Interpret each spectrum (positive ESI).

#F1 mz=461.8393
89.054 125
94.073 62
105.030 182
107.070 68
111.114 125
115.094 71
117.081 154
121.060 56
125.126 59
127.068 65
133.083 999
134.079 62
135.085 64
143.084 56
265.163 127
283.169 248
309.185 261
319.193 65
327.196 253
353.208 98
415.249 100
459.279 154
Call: Fragments with one fitting formula: 134.079 C5H12NO3+, 107.070 C4H11O3+. Formula: undetermined. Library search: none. Retention time: 26.7 min.

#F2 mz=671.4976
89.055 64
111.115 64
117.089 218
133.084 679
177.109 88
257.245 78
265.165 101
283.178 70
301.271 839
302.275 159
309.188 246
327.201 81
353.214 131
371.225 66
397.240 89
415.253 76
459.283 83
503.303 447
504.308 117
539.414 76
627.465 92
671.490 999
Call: Tentatively CCCCCCCCCCCCOCCOCCOCCOCCOCCOCCOCCOCCOCCOCCOCCO or a related isomer (C34H70O12, [M+H]+). Retention time: 26.7 min.
Peak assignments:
671.490 precursor
627.465 C32H67O11+ (C2H4O lost)
539.414 C28H59O9+ (C6H12O3 lost)
503.303 C22H47O12+ (C12H24 lost)
415.253 C18H39O10+
397.240 C18H37O9+
371.225 C16H35O9+
353.214 C16H33O8+
327.201 C14H31O8+
309.188 C14H29O7+
301.271 C18H37O3+
265.165 C12H25O6+
257.245 C16H33O2+
133.084 C6H13O3+
117.089 C6H13O2+
111.115 C8H15+
Possible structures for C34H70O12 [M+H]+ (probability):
CCCCCCCCCCCCOCCOCCOCCOCCOCCOCCOCCOCCOCCOCCOCCO, p=0.26
other, p=0.74

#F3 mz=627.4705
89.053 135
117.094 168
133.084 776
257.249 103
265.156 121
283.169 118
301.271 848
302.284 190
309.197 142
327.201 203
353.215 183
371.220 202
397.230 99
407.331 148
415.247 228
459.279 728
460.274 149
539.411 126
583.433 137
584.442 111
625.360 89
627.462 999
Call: Likely formula C32H66O11 ([M+H]+, ion C32H67O11+). Retention time: 26.8 min.
Peak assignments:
627.462 precursor
583.433 C30H63O10+ (C2H4O lost)
539.411 C28H59O9+ (C4H8O2 lost)
459.279 C20H43O11+ (C12H24 lost)
415.247 C18H39O10+
407.331 C22H47O6+
353.215 C16H33O8+
327.201 C14H31O8+
301.271 C18H37O3+
283.169 C19H23O2+
265.156 C19H21O+
257.249 C16H33O2+
133.084 C6H13O3+
Possible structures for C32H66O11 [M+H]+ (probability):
CCCCCCCCCCCCOCCOCCOCCOCCOCCOCCOCCOCCOCCOCCO, p=0.44
CC(C)CC(C)CC(CC(C)C)OCCOCCOCCOCCOCCOCCOCCOCCOCCOCCO, p=0.08
other, p=0.48

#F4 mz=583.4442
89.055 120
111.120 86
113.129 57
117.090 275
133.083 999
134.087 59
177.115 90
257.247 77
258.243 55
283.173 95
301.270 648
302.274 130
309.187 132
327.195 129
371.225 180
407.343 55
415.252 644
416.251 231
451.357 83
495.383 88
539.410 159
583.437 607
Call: The ion is C30H63O10+. Likely class: Organooxygen compounds. Retention time: 27.0 min.
Peak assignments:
583.437 precursor
539.410 C28H59O9+ (C2H4O lost)
495.383 C26H55O8+ (C4H8O2 lost)
451.357 C24H51O7+ (C6H12O3 lost)
415.252 C18H39O10+ (C12H24 lost)
371.225 C16H35O9+
301.270 C18H37O3+
283.173 C12H27O7+
257.247 C16H33O2+
117.090 C6H13O2+

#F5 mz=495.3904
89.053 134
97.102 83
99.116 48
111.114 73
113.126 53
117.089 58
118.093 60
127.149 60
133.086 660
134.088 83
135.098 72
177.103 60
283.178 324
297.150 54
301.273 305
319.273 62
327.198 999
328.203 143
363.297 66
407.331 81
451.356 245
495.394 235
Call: Likely formula C26H54O8 ([M+H]+, ion C26H55O8+). Retention time: 27.1 min.
Peak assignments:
451.356 C24H51O7+ (C2H4O lost)
407.331 C22H47O6+ (C4H8O2 lost)
327.198 C14H31O8+ (C12H24 lost)
301.273 C18H37O3+ (C8H18O5 lost)
297.150 C12H25O8+ (C14H30 lost)
133.086 C6H13O3+
127.149 C9H19+
117.089 C6H13O2+
99.116 C7H15+
97.102 C7H13+
Possible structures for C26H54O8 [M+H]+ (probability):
Dodecylheptaglycol, CCCCCCCCCCCCOCCOCCOCCOCCOCCOCCOCCO, p=0.43
CCCCCCCC(CCCC)OCCOCCOCCOCCOCCOCCOCCO, p=0.06
CCCCCCCCCCCCC(O)COCCOCCOCCOCCOCCOCCO, p=0.04
other, p=0.47

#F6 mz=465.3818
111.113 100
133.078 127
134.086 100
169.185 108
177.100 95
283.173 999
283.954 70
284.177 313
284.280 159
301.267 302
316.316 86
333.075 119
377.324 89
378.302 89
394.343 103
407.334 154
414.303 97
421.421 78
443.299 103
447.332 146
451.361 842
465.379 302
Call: Ion formula probably C25H53O7+. A better scan would help confirm this. Retention time: 27.2 min.
Peak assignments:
465.379 precursor
451.361 C24H51O7+ (CH2 lost)
407.334 C22H47O6+ (C3H6O lost)
377.324 C21H45O5+ (C4H8O2 lost)
283.173 C12H27O7+ (C13H26 lost)
Possible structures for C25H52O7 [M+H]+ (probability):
CCCCCCCCCCCCCOCCOCCOCCOCCOCCOCCO, p=0.13
CC(C)CCCCCCCCCCOCCOCCOCCOCCOCCOCCO, p=0.03
other, p=0.84

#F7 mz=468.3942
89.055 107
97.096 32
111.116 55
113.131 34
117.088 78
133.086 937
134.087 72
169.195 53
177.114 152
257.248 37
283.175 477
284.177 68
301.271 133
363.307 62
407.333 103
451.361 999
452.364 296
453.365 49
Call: Tentatively Hexaethylene glycol monododecyl ether, CCCCCCCCCCCCOCCOCCOCCOCCOCCOCCO or a related isomer (C24H50O7, [M+NH4]+). Retention time: 27.2 min.
Peak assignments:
451.361 C24H51O7+ (NH3 lost)
407.333 C22H47O6+ (C2H7NO lost)
363.307 C20H43O5+ (C4H11NO2 lost)
283.175 C12H27O7+ (C12H27N lost)
169.195 C12H25+
111.116 C8H15+
Possible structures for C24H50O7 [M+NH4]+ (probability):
Hexaethylene glycol monododecyl ether, CCCCCCCCCCCCOCCOCCOCCOCCOCCOCCO, p=0.69
other, p=0.31

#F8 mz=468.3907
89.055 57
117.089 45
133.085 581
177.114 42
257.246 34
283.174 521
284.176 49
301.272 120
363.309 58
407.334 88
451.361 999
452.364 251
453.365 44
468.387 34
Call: Tentatively Hexaethylene glycol monododecyl ether, CCCCCCCCCCCCOCCOCCOCCOCCOCCOCCO or a related isomer (C24H50O7, [M+NH4]+). Likely class: Organooxygen compounds. Retention time: 27.4 min.
Peak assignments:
468.387 precursor
451.361 C24H51O7+ (NH3 lost)
407.334 C22H47O6+ (C2H7NO lost)
363.309 C20H43O5+ (C4H11NO2 lost)
283.174 C12H27O7+ (C12H27N lost)
117.089 C6H13O2+
Possible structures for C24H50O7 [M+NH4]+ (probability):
Hexaethylene glycol monododecyl ether, CCCCCCCCCCCCOCCOCCOCCOCCOCCOCCO, p=0.69
other, p=0.31

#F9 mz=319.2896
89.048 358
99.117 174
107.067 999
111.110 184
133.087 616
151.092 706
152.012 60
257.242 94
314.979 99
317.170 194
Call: Ion formula probably C18H39O4+. A better scan would help confirm this. Some main peaks are unassigned, so the spectrum may be mixed. Retention time: 27.4 min.

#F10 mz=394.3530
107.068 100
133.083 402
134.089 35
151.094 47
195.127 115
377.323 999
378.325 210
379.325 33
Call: Ion formula probably C21H48NO5+. This spectrum alone may not be enough to confirm it. Retention time: 27.6 min.
Peak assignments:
377.323 C21H45O5+ (NH3 lost)
151.094 C6H15O4+
107.068 C4H11O3+
Possible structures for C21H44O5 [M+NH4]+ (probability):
2-[2-[2-(2-tridecoxyethoxy)ethoxy]ethoxy]ethanol, CCCCCCCCCCCCCOCCOCCOCCOCCO, p=0.30
other, p=0.70

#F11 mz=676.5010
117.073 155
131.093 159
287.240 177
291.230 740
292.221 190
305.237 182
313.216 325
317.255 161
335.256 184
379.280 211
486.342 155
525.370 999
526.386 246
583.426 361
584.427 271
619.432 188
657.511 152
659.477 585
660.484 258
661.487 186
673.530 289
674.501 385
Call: Ion formula probably C36H70NO10+. A better scan would help confirm this. Retention time: 28.4 min.
Peak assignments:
659.477 C36H67O10+ (NH3 lost)
619.432 C33H63O10+ (C3H7N lost)
486.342 C26H48NO7+ (C10H22O3 lost)
335.256 C21H35O3+
313.216 C21H29O2+
291.230 C19H31O2+

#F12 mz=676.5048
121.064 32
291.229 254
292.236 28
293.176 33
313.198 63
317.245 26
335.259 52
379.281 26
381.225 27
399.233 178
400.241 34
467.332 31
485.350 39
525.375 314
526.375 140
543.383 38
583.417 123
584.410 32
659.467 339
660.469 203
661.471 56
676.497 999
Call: Ion formula probably C36H70NO10+. Retention time: 28.6 min.
Peak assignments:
676.497 precursor
660.469 C35H66NO10+ (CH4 lost)
659.467 C36H67O10+ (NH3 lost)
583.417 C33H59O8+ (C3H11NO2 lost)
543.383 C30H55O8+ (C6H15NO2 lost)
485.350 C27H49O7+ (C9H21NO3 lost)
317.245 C21H33O2+
313.198 C17H29O5+
291.229 C19H31O2+
121.064 C8H9O+

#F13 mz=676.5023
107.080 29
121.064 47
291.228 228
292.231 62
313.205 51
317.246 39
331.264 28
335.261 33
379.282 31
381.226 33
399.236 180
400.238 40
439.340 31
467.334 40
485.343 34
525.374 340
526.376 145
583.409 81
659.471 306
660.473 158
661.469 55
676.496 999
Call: Likely formula C36H66O10 ([M+NH4]+, ion C36H70NO10+). Retention time: 28.7 min.

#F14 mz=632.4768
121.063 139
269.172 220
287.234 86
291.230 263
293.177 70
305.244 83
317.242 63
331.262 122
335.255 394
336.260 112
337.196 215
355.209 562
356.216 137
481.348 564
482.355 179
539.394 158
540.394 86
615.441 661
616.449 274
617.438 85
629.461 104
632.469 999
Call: Ion formula probably C34H66NO9+. Retention time: 28.8 min.
Peak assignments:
632.469 precursor
615.441 C34H63O9+ (NH3 lost)
539.394 C31H55O7+ (C3H11NO2 lost)
335.255 C21H35O3+
331.262 C22H35O2+
317.242 C21H33O2+
305.244 C20H33O2+
291.230 C19H31O2+
287.234 C20H31O+
269.172 C15H25O4+
121.063 C8H9O+

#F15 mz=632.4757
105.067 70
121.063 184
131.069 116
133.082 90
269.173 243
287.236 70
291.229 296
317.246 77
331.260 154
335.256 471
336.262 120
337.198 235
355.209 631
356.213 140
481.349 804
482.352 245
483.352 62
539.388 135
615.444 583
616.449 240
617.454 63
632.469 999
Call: Ion formula probably C34H66NO9+. Retention time: 29.0 min.
Peak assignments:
632.469 precursor
615.444 C34H63O9+ (NH3 lost)
539.388 C31H55O7+ (C3H11NO2 lost)
337.198 C19H29O5+
335.256 C21H35O3+
331.260 C22H35O2+
317.246 C21H33O2+
291.229 C19H31O2+
287.236 C20H31O+
269.173 C15H25O4+
131.069 C6H11O3+
121.063 C8H9O+

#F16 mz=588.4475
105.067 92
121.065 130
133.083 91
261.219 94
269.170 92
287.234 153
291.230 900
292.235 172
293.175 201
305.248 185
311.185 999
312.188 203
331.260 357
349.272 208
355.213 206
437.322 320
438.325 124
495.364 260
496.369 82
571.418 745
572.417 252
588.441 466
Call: Ion formula probably C32H62NO8+. Retention time: 29.0 min.
Peak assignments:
588.441 precursor
572.417 C31H58NO8+ (CH4 lost)
571.418 C32H59O8+ (NH3 lost)
495.364 C29H51O6+ (C3H11NO2 lost)
311.185 C17H27O5+
305.248 C20H33O2+
293.175 C17H25O4+
291.230 C19H31O2+
287.234 C20H31O+
261.219 C18H29O+
121.065 C8H9O+

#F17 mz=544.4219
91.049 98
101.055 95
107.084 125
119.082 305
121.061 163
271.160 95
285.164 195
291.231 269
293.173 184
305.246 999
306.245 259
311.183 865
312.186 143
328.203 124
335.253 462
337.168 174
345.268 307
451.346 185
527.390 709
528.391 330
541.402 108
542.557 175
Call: Ion formula probably C30H58NO7+. Some main peaks are unassigned, so the spectrum may be mixed. Retention time: 29.1 min.

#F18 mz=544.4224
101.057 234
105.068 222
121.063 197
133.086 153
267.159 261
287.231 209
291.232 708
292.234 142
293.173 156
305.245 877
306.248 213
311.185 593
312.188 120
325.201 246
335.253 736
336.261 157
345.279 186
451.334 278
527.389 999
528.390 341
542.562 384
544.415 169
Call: Ion formula probably C30H58NO7+. Some main peaks are unassigned, so the spectrum may be mixed. Retention time: 29.3 min.

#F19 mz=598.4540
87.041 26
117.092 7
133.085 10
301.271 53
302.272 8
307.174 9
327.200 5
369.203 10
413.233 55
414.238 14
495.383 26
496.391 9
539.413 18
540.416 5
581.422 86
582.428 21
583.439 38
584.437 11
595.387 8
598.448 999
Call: Precursor loses NH3 to 581.422. Fragments with one fitting formula: 117.092 C6H13O2+. Formula: undetermined. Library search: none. Retention time: 29.3 min.

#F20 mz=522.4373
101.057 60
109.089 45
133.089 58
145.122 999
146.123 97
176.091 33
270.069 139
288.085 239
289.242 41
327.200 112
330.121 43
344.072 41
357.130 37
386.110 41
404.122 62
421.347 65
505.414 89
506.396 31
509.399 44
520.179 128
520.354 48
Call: Ranked ion formulas (unconfirmed): C28H60NO7+, score 0.24. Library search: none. Retention time: 29.5 min.

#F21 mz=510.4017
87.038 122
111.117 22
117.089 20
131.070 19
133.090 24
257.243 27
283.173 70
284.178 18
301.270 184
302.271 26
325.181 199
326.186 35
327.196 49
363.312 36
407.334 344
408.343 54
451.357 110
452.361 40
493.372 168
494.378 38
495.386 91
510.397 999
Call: Precursor loses NH3 to 493.372. Fragments with one fitting formula: 111.117 C8H15+. Ranked ion formulas (unconfirmed): C30H56NO3S+, score 0.11. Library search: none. Retention time: 29.7 min.

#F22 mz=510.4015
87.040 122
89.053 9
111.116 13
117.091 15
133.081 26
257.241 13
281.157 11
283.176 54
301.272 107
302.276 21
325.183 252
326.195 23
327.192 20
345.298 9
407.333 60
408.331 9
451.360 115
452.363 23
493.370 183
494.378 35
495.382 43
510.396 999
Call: Precursor loses NH3 to 493.370. Fragments with one fitting formula: 111.116 C8H15+. Formula: undetermined. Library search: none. Retention time: 29.7 min.

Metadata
Species: Streptomyces
MS platform: micrOTOF-Q II
Preparation in this study: Cultures in A1 liquid medium extracted with ethyl acetate; reverse phase C18 LC-MS on micrOTOF-Q II, electrospray positive mode.
Material: bacterial culture extract
Insecticidal activity class: A
Method: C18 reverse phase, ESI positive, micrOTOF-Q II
Extract: ethyl acetate
Medium: A1 liquid medium
Project: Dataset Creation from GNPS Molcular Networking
Keywords: Marine, Bacteria
